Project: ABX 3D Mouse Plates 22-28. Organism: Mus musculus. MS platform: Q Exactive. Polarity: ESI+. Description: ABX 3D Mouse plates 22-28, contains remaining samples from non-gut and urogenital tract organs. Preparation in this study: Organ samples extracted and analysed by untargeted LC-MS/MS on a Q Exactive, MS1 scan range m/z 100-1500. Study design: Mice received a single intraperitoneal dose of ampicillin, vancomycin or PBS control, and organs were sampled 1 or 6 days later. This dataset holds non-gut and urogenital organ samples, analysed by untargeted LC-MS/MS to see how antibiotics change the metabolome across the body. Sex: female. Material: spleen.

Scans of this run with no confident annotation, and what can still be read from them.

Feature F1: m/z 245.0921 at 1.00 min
**>30%** 144.0809 [C10H10N+ (C3H3NO3 lost)] 170.0604 [C11H8NO+ (C2H5NO2 lost)]
**5-30%** 70.0655 [C4H8N+ (C9H5NO3 lost)] 74.0240 [C2H4NO2+ (C11H9NO lost)] 84.0810 129.1026 130.0656 [C9H8N+ (C4H5NO3 lost)] 142.0500 [C6H8NO3+ (C7H5N lost)] 198.1124 203.0816 [C11H11N2O2+ (C2H2O lost)] 245.0925 [precursor]
**<5%** 86.0970 132.8654 141.1796 169.0865 217.0965
-> Ion formula probably C13H13N2O3+. This spectrum alone may not be enough to confirm it.

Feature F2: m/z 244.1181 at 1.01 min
**>30%** 70.0655 [C4H8N+ (C7H10O5 lost)] 144.0810 [C10H10N+ (CH8O5 lost)] 198.1115 244.1180 [precursor]
**5-30%** 74.0238 [C2H4NO2+ (C9H14O3 lost)] 84.0812 [C5H10N+ (C6H8O5 lost)] 86.0964 [C5H12N+ (C6H6O5 lost)] 129.1021 142.0502 [C6H8NO3+ (C5H10O2 lost)] 147.0765 169.0861 [C9H13O3+ (C2H5NO2 lost)] 170.0608 203.0809
**<5%** 61.0803 157.0053
-> Likely formula C11H17NO5 ([M+H]+, ion C11H18NO5+).

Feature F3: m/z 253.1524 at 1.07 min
**>30%** 70.0656 [C4H8N+ (C7H14NNaO3 lost)] 253.1523 [precursor]
**5-30%** 89.1197 110.0716 140.0687 [C5H11NNaO2+ (C6H11NO lost)] 154.0834 [C6H13NNaO2+ (C5H9NO lost)] 156.0773 213.9260 235.1182
-> Tentatively H-Ile-Val-OH, CCC(C)C(N)C(=O)NC(C(=O)O)C(C)C or a related isomer (C11H22N2O3, [M+Na]+). Class: Carboxylic acids and derivatives. Another ion of the same compound would help confirm this.

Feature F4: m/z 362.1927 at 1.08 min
**>30%** 74.0603 [C3H8NO+] 140.0707 [C7H10NO2+] 203.1022 [C8H15N2O4+ (C7H13NO3 lost)] 231.0980 [C9H15N2O5+ (C6H13NO2 lost)]
**5-30%** 56.9232 70.0657 [C4H8N+] 84.0444 [C4H6NO+] 84.0810 [C5H10N+] 86.0967 [C5H12N+] 95.0998 99.9954 101.0711 [C4H9N2O+] 102.0554 [C4H8NO2+] 129.1026 [C6H13N2O+] 132.1017 [C6H14NO2+] 141.0660 [C6H9N2O2+] 168.0659 [C8H10NO3+ (C7H18N2O4 lost)] 185.0925 [C8H13N2O3+ (C7H15NO4 lost)] 225.1033 243.1323 260.0223
-> Tentatively Thr-Glu-Ile, CCC(C)C(NC(=O)C(CCC(=O)O)NC(=O)C(N)C(C)O)C(=O)O or a related isomer (C15H27N3O7, [M+H]+).
Structure candidates for C15H27N3O7 [M+H]+, most likely first: 0.25 Thr-Glu-Leu, CC(C)CC(NC(=O)C(CCC(=O)O)NC(=O)C(N)C(C)O)C(=O)O; 0.09 Thr-Glu-Ile, CCC(C)C(NC(=O)C(CCC(=O)O)NC(=O)C(N)C(C)O)C(=O)O; 0.66 none of these

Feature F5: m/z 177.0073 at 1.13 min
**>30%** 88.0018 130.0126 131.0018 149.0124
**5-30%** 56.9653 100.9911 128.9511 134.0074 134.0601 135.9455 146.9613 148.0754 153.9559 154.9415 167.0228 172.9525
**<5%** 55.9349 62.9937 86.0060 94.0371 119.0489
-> Likely metal adduct ion.

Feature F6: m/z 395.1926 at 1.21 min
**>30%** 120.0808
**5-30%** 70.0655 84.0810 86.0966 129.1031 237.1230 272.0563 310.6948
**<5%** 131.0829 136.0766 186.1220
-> Fragments with one fitting formula: 120.0808 C8H10N+, 86.0966 C5H12N+, 84.0810 C5H10N+, 70.0655 C4H8N+. Often a marker: 120.0808 (phenylalanine immonium); isomers are possible. No confident formula. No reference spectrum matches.

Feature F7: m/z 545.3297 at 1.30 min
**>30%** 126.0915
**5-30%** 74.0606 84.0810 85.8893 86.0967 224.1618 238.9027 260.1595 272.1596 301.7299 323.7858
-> Fragments with one fitting formula: 126.0915 C7H12NO+, 86.0967 C5H12N+, 84.0810 C5H10N+, 74.0606 C3H8NO+. Often a marker: 84.0810 (lysine or pipecolate immonium); isomers are possible. No confident formula. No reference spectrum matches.

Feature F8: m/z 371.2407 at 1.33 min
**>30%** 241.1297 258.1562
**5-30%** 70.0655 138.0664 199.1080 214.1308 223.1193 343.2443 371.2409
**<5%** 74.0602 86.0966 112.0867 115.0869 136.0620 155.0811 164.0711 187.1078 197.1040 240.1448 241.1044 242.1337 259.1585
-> Fragments with one fitting formula: 138.0664 C6H8N3O+, 70.0655 C4H8N+. No confident formula. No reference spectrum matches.

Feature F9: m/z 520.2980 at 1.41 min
**>30%** 86.0966 [C5H12N+] 173.1287 [C8H17N2O2+] 201.1238 [C9H17N2O3+]
**5-30%** 70.0655 [C4H8N+] 74.0605 [C3H8NO+] 101.0712 [C4H9N2O+] 129.1024 [C6H13N2O+] 187.1435 [C9H19N2O2+] 215.1389 [C10H19N2O3+]
-> Ion formula probably C22H42N5O9+.

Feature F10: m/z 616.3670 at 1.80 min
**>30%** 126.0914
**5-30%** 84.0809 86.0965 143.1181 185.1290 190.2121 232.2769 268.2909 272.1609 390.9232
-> Fragments with one fitting formula: 143.1181 C7H15N2O+, 126.0914 C7H12NO+, 86.0965 C5H12N+, 84.0809 C5H10N+. Often a marker: 84.0809 (lysine or pipecolate immonium); isomers are possible. No confident formula. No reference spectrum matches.

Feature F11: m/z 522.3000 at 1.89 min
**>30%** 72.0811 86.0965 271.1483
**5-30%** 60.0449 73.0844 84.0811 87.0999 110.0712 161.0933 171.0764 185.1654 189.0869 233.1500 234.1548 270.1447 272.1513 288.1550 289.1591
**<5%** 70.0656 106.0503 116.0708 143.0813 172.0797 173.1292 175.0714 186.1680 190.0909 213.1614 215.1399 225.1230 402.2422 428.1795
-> Fragments with one fitting formula: 171.0764 C7H11N2O3+, 110.0712 C5H8N3+, 86.0965 C5H12N+, 84.0811 C5H10N+, 72.0811 C4H10N+, 60.0449 C2H6NO+. Often a marker: 86.0965 (leucine or isoleucine immonium); isomers are possible. Formula candidates: C27H44N3O5S+ 0.24. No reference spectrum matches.

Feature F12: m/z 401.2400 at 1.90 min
**>30%** 72.0811 [C4H10N+] 270.1448 [C12H20N3O4+ (C6H13NO2 lost)]
**5-30%** 70.0655 [C4H8N+] 86.0966 [C5H12N+] 116.0705 [C5H10NO2+] 129.1023 [C6H13N2O+] 171.0764 [C7H11N2O3+] 189.0871 [C7H13N2O4+]
**<5%** 60.0450 84.0809 143.0812 161.0924 204.0297 225.1239 229.1552
-> Ion formula probably C18H33N4O6+.

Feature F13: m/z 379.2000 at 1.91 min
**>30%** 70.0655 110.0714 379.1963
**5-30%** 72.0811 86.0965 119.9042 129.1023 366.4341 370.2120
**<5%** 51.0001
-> Fragments with one fitting formula: 129.1023 C6H13N2O+, 110.0714 C5H8N3+, 86.0965 C5H12N+, 72.0811 C4H10N+, 70.0655 C4H8N+. Often a marker: 110.0714 (histidine immonium), 86.0965 (leucine or isoleucine immonium), 70.0655 (proline immonium); isomers are possible. No confident formula. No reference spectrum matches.

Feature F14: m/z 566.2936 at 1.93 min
**>30%** 110.0713 [C5H8N3+] 166.0612 [C7H8N3O2+] 220.1082 [C11H14N3O2+] 237.1347 [C11H17N4O2+]
**5-30%** 72.0811 [C4H10N+] 86.0965 [C5H12N+] 138.0664 [C6H8N3O+] 164.1184 [C9H14N3+] 178.1336 [C10H16N3+] 209.1397 [C10H17N4O+] 223.1554 [C11H19N4O+] 238.1372 251.1501 [C12H19N4O2+] 350.2191 [C17H28N5O3+] 467.2262 [C20H31N6O7+ (C5H9NO lost)] 566.2942 [precursor]
**<5%** 176.1187 290.1610 332.2090 548.2844
-> Ion formula probably C25H40N7O8+.

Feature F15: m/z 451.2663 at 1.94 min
**>30%** 110.0713 [C5H8N3+] 166.0612 [C7H8N3O2+] 220.1080 [C11H14N3O2+] 237.1346 [C11H17N4O2+]
**5-30%** 70.0655 [C4H8N+] 72.0810 [C4H10N+] 86.0966 [C5H12N+] 164.1181 [C9H14N3+] 209.1400 [C10H17N4O+] 223.1555 [C11H19N4O+] 251.1502 [C12H19N4O2+] 290.1597 316.1773 [C16H22N5O2+ (C5H13NO3 lost)] 350.2189 [C17H28N5O3+ (C4H7NO2 lost)] 380.1933 [C17H26N5O5+ (C4H9N lost)] 451.2703 [precursor]
**<5%** 84.0446 120.0810 138.0666 [C6H8N3O+] 215.1394 [C10H19N2O3+] 238.1372 261.1345 332.2097 334.1865 336.1665 351.2215 352.1991 [C16H26N5O4+ (C5H9NO lost)] 362.1818 [C17H24N5O4+ (C4H11NO lost)] 433.2554 [C21H33N6O4+ (H2O lost)]
-> Ion formula probably C21H35N6O5+.

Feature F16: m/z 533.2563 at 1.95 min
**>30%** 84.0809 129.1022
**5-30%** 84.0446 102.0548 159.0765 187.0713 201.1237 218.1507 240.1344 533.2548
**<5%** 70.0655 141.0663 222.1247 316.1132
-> Fragments with one fitting formula: 159.0765 C6H11N2O3+, 129.1022 C6H13N2O+, 102.0548 C4H8NO2+, 84.0809 C5H10N+, 84.0446 C4H6NO+. Often a marker: 84.0809 (lysine or pipecolate immonium); isomers are possible. Formula candidates: C21H37N6O10+ 0.21. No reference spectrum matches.
